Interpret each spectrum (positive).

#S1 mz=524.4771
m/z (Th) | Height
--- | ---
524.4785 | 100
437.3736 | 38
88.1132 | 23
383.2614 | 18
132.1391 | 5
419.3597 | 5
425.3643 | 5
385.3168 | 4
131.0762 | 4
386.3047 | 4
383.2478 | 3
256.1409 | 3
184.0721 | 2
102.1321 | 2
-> Small ions: 132.1391 C7H18NO+, 88.1132 C5H14N+. It comes off at 0.8 min.

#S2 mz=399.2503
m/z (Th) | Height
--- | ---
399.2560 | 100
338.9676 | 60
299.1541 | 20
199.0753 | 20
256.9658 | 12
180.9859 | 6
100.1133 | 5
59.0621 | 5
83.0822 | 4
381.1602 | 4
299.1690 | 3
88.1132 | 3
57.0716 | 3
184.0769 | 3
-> Small ions: 100.1133 C6H14N+, 88.1132 C5H14N+. It comes off at 0.9 min.

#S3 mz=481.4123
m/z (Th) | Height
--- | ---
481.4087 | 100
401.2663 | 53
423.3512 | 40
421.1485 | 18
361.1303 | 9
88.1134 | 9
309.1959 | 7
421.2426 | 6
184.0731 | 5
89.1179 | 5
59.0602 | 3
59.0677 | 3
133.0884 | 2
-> Small ions: 88.1134 C5H14N+, 59.0602 C2H7N2+. It comes off at 0.9 min.

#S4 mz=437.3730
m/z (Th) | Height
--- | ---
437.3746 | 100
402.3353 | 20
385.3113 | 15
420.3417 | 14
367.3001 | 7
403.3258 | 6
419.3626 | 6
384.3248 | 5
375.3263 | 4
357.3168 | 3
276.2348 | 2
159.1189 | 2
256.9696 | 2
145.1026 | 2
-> Mass differences fit H2O to 419.3626. Small ions: 145.1026 C11H13+. It comes off at 1.0 min.

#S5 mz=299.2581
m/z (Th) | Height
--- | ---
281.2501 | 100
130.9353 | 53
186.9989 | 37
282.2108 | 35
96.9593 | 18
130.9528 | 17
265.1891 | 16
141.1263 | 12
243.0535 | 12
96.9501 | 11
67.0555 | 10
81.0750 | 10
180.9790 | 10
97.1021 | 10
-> Mass differences fit H2O to 281.2501. Small ions: 97.1021 C7H13+, 67.0555 C5H7+. It comes off at 1.1 min.

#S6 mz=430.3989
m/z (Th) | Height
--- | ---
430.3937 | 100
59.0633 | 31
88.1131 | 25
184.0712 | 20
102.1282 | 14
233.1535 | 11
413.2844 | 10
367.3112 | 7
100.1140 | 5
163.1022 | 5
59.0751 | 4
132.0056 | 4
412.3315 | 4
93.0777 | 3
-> Small ions: 102.1282 C6H16N+, 88.1131 C5H14N+. It comes off at 1.5 min.

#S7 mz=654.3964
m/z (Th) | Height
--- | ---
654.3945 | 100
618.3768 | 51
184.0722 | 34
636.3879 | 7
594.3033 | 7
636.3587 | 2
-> Ion formula probably C31H61NO11P+. Another ion of the same compound would help confirm this. Estimated probability 0.70. It comes off at 1.5 min.
Annotated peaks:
618.3768 C31H57NO9P+ (2 H2O lost)
636.3879 C31H59NO10P+ (H2O lost)
654.3945 C31H61NO11P+ (precursor)

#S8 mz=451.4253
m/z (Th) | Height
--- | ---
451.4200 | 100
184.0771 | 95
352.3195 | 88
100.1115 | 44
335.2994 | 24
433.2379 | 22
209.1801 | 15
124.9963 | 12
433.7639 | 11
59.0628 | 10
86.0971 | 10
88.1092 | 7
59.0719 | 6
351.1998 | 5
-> Formula candidates: C28H55N2O2+ 0.53. If right, neutral C28H54N2O2, [M+H]+. Assuming C28H55N2O2+: main product ions: 352.3195 C22H42NO2+, 100.1115 C6H14N+, 86.0971 C5H12N+. It comes off at 2.3 min.

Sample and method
Species: Mus musculus
Material: kidney
Health: control
Enos background: +/+
Genotype: db/m
Data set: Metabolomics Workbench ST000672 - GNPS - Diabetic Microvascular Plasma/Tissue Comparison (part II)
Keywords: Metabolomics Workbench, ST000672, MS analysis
